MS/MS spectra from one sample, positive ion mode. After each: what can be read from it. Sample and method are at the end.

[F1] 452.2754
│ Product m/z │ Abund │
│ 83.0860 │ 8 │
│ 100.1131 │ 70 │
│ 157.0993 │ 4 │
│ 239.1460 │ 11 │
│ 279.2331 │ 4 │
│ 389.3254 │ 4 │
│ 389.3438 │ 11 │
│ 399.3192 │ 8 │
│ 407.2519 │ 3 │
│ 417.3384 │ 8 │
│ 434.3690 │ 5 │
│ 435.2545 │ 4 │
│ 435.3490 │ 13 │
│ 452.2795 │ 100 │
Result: Best ion formula, uncertain: C21H43NO7P+. This spectrum alone may not be enough to confirm it. Observed at 1.5 min.

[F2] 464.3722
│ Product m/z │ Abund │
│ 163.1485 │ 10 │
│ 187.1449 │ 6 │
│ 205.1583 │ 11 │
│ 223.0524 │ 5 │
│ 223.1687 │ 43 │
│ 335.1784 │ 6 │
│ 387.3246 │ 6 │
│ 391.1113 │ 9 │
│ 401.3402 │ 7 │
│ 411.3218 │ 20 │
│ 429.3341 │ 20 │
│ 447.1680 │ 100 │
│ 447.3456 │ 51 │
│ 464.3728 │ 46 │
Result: C28H50NO4+; most likely C28H46O4 as [M+NH4]+. No structure assigned. This scan alone may not settle the call. Estimated probability 0.71. Observed at 1.5 min.
Fragment ions: 464.3728: precursor | 447.3456: C28H47O4+ | 429.3341: C28H45O3+ | 401.3402: C27H45O2+ | 387.3246: C26H43O2+ | 223.1687: C14H23O2+ | 205.1583: C14H21O+ | 163.1485: C12H19+

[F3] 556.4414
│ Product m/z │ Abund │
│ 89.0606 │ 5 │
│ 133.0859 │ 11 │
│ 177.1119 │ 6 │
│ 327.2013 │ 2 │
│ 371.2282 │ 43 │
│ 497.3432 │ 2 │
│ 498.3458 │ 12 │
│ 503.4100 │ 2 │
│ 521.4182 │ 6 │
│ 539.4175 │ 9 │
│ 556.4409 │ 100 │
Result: Tentatively Octaethylene glycol monododecyl ether, CCCCCCCCCCCCOCCOCCOCCOCCOCCOCCOCCOCCO or a related isomer (C28H58O9, [M+NH4]+). Class: Organooxygen compounds. Estimated probability 0.60. Observed at 1.5 min.
Fragment ions: 556.4409: precursor | 539.4175: C28H59O9+ | 371.2282: C16H35O9+ | 327.2013: C14H31O8+ | 177.1119: C8H17O4+ | 133.0859: C6H13O3+ | 89.0606: C4H9O2+
Candidates for C28H58O9 [M+NH4]+, with the chance of each: Octaethylene glycol monododecyl ether, CCCCCCCCCCCCOCCOCCOCCOCCOCCOCCOCCOCCO (0.60) | CCCCCCCCCCC(C)OCCOCCOCCOCCOCCOCCOCCOCCO (in silico) (0.03) | not listed (0.37)

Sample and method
Organism: Homo sapiens
Clinical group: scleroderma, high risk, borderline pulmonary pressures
Material: plasma
Treatment: rest
Method: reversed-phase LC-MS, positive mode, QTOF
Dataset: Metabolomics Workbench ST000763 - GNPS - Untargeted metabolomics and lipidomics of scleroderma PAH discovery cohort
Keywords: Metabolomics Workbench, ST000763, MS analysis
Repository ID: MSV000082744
